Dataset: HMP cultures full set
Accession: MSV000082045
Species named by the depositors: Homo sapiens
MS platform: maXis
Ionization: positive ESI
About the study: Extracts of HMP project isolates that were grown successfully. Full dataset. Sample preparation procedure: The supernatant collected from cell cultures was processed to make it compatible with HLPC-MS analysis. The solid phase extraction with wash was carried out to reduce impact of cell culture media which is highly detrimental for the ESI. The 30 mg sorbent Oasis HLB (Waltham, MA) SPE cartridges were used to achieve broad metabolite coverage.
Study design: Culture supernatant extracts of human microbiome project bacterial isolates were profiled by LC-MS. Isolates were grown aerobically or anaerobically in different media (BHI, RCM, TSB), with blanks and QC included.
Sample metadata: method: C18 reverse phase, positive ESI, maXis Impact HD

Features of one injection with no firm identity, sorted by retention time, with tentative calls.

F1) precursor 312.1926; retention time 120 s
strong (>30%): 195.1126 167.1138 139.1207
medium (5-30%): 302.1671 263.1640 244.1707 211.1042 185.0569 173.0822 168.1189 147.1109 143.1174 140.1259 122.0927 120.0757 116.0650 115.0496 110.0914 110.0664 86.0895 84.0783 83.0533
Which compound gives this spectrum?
Small ions: 115.0496 C4H7N2O2+. No formula scored well. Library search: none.

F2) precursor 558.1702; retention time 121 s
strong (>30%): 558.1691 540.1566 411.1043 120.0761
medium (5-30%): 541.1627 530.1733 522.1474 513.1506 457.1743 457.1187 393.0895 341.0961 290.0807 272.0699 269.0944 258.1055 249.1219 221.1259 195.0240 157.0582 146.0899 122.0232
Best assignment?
C22H32N5O8S2+; most likely C22H31N5O8S2 as [M+H]+. No structure assigned. (p = 0.84).
Fragment ions: 558.1691 C22H32N5O8S2+ (precursor); 541.1627 C22H31N5O7S2+•; 540.1566 C22H30N5O7S2+; 530.1733 C21H32N5O7S2+; 522.1474 C22H28N5O6S2+; 457.1743 C19H29N4O7S+; 411.1043 C18H23N2O5S2+; 249.1219 C13H17N2O3+; 122.0232 C6H4NO2+; 120.0761 C3H10N3O2+

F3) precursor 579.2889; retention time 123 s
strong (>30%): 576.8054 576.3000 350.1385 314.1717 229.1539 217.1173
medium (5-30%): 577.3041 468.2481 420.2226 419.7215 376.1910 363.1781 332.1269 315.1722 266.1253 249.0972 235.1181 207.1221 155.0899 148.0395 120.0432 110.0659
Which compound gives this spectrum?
C25H39N8O8+; most likely C25H38N8O8 as [M+H]+. No structure assigned. (p = 0.75).
Fragment ions: 420.2226 C20H30N5O5+; 350.1385 C10H20N7O7+; 332.1269 C18H20O6+•; 229.1539 C11H21N2O3+; 148.0395 C8H6NO2+; 120.0432 C7H6NO+

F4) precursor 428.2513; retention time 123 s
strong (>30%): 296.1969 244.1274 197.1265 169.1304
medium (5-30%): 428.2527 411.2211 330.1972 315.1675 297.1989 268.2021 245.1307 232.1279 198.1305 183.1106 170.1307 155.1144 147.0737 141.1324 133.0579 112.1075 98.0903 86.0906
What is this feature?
C19H34N5O6+; most likely C19H33N5O6 as [M+H]+. No structure assigned. This scan alone may not settle the call. (p = 0.75).
Fragment ions: 428.2527 C19H34N5O6+ (precursor); 411.2211 C19H31N4O6+; 296.1969 C15H26N3O3+; 268.2021 C14H26N3O2+; 244.1274 C10H18N3O4+; 232.1279 C9H18N3O4+; 183.1106 C7H13N5O+•

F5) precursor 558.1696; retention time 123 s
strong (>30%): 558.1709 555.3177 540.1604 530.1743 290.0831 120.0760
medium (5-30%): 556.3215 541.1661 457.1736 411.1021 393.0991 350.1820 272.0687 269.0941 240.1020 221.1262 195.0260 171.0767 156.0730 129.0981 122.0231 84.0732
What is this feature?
C22H32N5O8S2+; most likely C22H31N5O8S2 as [M+H]+. No structure assigned. (p = 0.80).
Fragment ions: 558.1709 C22H32N5O8S2+ (precursor); 540.1604 C22H30N5O7S2+; 530.1743 C21H32N5O7S2+; 171.0767 C7H11N2O3+; 122.0231 C6H4NO2+; 120.0760 C3H10N3O2+

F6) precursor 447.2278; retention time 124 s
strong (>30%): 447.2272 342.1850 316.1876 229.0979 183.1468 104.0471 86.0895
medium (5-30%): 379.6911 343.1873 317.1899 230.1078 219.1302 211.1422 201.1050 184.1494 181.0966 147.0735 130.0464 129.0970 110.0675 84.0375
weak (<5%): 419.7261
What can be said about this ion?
Best ion formula, uncertain: C19H35N4O6S+. (p = 0.59).
Fragment ions: 447.2272 C19H35N4O6S+ (precursor); 342.1850 C16H28N3O3S+; 229.0979 C13H13N2O2+; 211.1422 C11H19N2O2+; 201.1050 C9H17N2OS+; 181.0966 C9H13N2O2+

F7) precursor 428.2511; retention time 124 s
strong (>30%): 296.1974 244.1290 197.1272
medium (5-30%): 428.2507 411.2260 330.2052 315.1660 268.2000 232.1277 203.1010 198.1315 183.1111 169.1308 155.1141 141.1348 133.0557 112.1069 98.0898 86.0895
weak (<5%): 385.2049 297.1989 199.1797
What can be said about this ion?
C19H34N5O6+; most likely C19H33N5O6 as [M+H]+. No structure assigned. (p = 0.78).
Fragment ions: 428.2507 C19H34N5O6+ (precursor); 385.2049 C17H29N4O6+; 315.1660 C13H23N4O5+; 268.2000 C14H26N3O2+; 244.1290 C10H18N3O4+; 232.1277 C9H18N3O4+; 203.1010 C8H15N2O4+; 199.1797 C11H23N2O+; 197.1272 C10H17N2O2+

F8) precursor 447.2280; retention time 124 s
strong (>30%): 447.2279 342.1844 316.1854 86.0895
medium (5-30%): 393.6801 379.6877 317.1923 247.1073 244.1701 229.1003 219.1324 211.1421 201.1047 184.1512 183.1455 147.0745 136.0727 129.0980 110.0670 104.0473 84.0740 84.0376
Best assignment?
Best ion formula, uncertain: C19H35N4O6S+. (p = 0.59).
Fragment ions: 447.2279 C19H35N4O6S+ (precursor); 342.1844 C16H28N3O3S+; 244.1701 C16H22NO+; 219.1324 C9H19N2O4+; 211.1421 C11H19N2O2+; 201.1047 C9H17N2OS+

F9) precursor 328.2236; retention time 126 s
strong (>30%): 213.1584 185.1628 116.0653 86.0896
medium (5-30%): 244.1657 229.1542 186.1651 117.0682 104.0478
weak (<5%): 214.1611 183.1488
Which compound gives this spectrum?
Ion formula C16H30N3O4+; adduct and structure open. This scan alone may not settle the call. Some main peaks are unassigned, so the spectrum may be mixed.

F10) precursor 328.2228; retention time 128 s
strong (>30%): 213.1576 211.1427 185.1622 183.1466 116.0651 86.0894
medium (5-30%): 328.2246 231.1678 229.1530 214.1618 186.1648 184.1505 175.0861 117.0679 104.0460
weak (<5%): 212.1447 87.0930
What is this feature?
C16H30N3O4+; most likely C16H29N3O4 as [M+H]+. No structure assigned.

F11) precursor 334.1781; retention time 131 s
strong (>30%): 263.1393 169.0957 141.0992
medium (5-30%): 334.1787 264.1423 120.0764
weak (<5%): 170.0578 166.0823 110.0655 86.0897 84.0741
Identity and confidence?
Likely Ala-Pro-Phe, CC(N)C(=O)N1CCCC1C(=O)NC(Cc1ccccc1)C(=O)O or a close isomer (C17H23N3O4, [M+H]+). (p = 0.74).
Fragment ions: 334.1787 C17H24N3O4+ (precursor); 263.1393 C14H19N2O3+; 169.0957 C8H13N2O2+; 166.0823 C4H12N3O4+; 120.0764 C3H10N3O2+
Ranked candidates for C17H23N3O4 [M+H]+: Ala-Pro-Phe, CC(N)C(=O)N1CCCC1C(=O)NC(Cc1ccccc1)C(=O)O: 0.74; none of these: 0.26

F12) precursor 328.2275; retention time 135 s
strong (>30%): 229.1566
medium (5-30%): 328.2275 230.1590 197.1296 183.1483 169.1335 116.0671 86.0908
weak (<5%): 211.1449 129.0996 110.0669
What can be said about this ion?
Best ion formula, uncertain: C21H30NO2+. This spectrum alone may not be enough to confirm it. (p = 0.63).
Fragment ions: 328.2275 C21H30NO2+ (precursor); 229.1566 C16H21O+

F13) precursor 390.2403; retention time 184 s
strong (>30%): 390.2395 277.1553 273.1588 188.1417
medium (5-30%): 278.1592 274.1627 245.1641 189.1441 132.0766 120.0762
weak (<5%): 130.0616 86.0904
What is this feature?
Best ion formula, uncertain: C21H32N3O4+. (p = 0.78).
Fragment ions: 390.2395 C21H32N3O4+ (precursor); 277.1553 C15H21N2O3+; 273.1588 C16H21N2O2+; 245.1641 C15H21N2O+; 188.1417 C13H18N+; 132.0766 C4H10N3O2+; 130.0616 C4H8N3O2+; 120.0762 C3H10N3O2+

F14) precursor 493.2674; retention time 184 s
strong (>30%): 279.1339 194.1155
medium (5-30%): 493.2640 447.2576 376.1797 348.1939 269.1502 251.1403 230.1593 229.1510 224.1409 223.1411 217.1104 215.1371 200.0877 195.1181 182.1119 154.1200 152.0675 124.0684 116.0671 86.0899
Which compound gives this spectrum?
C24H37N4O7+; most likely C24H36N4O7 as [M+H]+. No structure assigned. (p = 0.82).
Fragment ions: 493.2640 C24H37N4O7+ (precursor); 447.2576 C23H35N4O5+; 376.1797 C23H24N2O3+•; 348.1939 C23H26NO2+; 279.1339 C14H19N2O4+; 269.1502 C13H21N2O4+; 215.1371 C10H19N2O3+; 200.0877 C4H14N3O6+; 182.1119 C5H16N3O4+

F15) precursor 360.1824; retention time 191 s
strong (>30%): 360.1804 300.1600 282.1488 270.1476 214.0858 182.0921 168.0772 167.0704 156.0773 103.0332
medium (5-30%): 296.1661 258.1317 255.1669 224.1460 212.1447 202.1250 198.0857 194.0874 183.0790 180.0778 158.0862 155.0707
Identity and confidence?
Best ion formula, uncertain: C20H26NO5+. This scan alone may not settle the call. (p = 0.80).
Fragment ions: 360.1804 C20H26NO5+ (precursor); 300.1600 C18H22NO3+; 282.1488 C18H20NO2+; 270.1476 C17H20NO2+; 258.1317 C12H20NO5+; 214.0858 C13H12NO2+; 183.0790 C13H11O+; 182.0921 C10H14O3+•; 180.0778 C10H12O3+•; 168.0772 C9H12O3+•; 167.0704 C9H11O3+; 155.0707 C8H11O3+
